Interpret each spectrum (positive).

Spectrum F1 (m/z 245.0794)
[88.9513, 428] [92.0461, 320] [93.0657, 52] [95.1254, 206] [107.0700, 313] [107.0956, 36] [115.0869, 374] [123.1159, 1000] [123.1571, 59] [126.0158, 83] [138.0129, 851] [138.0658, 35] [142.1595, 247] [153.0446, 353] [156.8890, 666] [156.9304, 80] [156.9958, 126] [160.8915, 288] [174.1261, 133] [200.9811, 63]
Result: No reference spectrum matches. No formula scored well. Small ions: 115.0869 C5H11N2O+, 107.0700 C4H11O3+. tR 11.6 min.

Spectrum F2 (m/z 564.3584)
[60.0447, 142] [80.9465, 53] [88.0462, 105] [89.0591, 1000] [C4H9O2+ (*CCOCCO)] [90.0609, 81] [118.0617, 30] [123.1166, 87] [C9H15+] [133.0855, 691] [C6H13O3+ (*CCOCCOCCO)] [147.0752, 120] [177.1120, 242] [C8H17O4+ (*CCOCCOCCOCCO)] [178.1117, 55] [179.1274, 121] [C8H19O4+ (*CCOCCOCCOCCO)] [216.1239, 41] [C10H18NO4+] [221.1371, 105] [C10H21O5+ (*CCOCCOCCOCCOCCO)] [223.1496, 76] [262.1512, 58] [267.1695, 43] [319.2244, 71] [342.7848, 28] [346.8990, 44] [360.1218, 100] [395.7125, 32] [415.2474, 65] [451.7675, 41] [459.2794, 52] [C20H43O11+ (*OCCOCCOCCOCCOCCOCCOCCOCCOCCOCCO)] [460.2795, 52] [493.7824, 49] [495.9041, 74] [504.7860, 107] [513.5306, 74] [529.3146, 27] [533.8793, 45] [547.3315, 400] [C24H51O13+ (NH3 lost)] [547.6866, 33] [548.3325, 91] [564.3546, 117] [precursor]
Result: [M+NH4]+ of C24H50O13, probably dodecaethylene glycol, OCCOCCOCCOCCOCCOCCOCCOCCOCCOCCOCCOCCO. Estimated probability 0.83. tR 11.7 min.
Structure candidates for C24H50O13 [M+NH4]+, most likely first: dodecaethylene glycol, OCCOCCOCCOCCOCCOCCOCCOCCOCCOCCOCCOCCO 83%; not listed 17%

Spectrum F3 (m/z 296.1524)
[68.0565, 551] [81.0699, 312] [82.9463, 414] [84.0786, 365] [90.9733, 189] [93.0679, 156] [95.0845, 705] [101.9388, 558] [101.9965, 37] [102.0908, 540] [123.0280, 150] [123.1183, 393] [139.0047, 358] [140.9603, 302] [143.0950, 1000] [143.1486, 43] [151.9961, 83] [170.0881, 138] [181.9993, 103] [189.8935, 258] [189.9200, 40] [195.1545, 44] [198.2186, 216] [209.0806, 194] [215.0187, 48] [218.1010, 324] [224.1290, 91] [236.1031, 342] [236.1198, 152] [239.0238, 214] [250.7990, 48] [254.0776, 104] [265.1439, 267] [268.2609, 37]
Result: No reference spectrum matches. No formula scored well. Small ions: 95.0845 C7H11+, 81.0699 C6H9+. tR 11.7 min.

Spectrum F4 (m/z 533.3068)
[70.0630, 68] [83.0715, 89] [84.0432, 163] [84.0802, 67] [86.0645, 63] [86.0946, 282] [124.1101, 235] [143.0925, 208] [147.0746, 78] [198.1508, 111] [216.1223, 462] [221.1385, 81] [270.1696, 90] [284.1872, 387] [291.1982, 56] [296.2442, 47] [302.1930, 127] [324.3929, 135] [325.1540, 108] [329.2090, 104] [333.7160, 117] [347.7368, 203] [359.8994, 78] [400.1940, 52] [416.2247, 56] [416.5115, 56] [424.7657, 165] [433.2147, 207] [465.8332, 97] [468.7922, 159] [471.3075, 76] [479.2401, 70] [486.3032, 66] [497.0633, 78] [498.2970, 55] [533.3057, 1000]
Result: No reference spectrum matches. No formula scored well. Small ions: 143.0925 C5H11N4O+, 84.0802 C5H10N+. tR 11.6 min.

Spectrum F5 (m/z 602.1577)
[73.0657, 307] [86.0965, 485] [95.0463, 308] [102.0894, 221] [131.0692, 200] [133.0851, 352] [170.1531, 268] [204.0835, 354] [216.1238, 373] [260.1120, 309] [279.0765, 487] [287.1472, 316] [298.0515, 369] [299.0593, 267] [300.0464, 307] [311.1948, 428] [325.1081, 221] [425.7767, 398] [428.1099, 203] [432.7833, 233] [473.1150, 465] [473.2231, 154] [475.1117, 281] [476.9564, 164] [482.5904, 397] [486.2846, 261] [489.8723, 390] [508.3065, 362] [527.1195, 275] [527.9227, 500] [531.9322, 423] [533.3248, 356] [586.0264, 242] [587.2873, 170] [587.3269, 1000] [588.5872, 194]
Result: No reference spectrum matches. No formula scored well. Losses from the precursor: C5H7NO3 to 473.1150. Small ions: 86.0965 C5H12N+. Possible markers: 86.0965 (leucine or isoleucine immonium). tR 11.5 min.

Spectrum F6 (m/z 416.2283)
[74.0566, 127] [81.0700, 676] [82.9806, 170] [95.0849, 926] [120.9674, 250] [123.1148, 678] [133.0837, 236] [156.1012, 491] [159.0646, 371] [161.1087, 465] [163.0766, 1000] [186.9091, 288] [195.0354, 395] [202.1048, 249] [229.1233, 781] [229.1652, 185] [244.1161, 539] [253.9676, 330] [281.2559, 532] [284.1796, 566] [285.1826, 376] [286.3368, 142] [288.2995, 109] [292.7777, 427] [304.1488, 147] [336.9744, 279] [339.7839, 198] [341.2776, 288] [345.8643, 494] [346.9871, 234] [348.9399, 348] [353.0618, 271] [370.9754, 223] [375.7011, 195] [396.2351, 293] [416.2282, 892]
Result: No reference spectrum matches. No formula scored well. Small ions: 95.0849 C7H11+, 81.0700 C6H9+. tR 11.5 min.

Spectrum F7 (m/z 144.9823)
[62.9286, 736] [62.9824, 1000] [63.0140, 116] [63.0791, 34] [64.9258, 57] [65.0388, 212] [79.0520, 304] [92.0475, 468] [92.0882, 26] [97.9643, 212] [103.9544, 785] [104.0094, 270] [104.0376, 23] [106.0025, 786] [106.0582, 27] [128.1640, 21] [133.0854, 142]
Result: Likely inorganic or metal-containing ion. This scan alone may not settle the call. Estimated probability 0.77. tR 11.5 min.

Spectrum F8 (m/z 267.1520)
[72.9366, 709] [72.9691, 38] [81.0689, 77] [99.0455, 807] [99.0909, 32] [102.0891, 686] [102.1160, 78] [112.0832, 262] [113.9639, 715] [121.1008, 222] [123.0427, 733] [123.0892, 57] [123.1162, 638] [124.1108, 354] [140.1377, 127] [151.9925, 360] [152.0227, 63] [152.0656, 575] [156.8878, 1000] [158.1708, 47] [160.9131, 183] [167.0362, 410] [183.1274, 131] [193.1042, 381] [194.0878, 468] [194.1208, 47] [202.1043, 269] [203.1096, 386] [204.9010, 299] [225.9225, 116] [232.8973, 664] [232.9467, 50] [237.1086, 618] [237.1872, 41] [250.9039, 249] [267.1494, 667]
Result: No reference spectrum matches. No formula scored well. Small ions: 123.1162 C9H15+, 121.1008 C9H13+, 81.0689 C6H9+. tR 11.6 min.

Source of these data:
Species: Homo sapiens
Mass spectrometer: 6540 Q-TOF LC/MS
Preparation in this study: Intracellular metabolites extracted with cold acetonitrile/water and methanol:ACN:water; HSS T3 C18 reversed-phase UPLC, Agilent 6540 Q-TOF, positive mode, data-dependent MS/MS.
Sample metadata: time: 16 h; material: MAIT cells (CD161+ TCR Va7.2+), intracellular extract; treatment: IL-12/IL-18 cytokines
Project: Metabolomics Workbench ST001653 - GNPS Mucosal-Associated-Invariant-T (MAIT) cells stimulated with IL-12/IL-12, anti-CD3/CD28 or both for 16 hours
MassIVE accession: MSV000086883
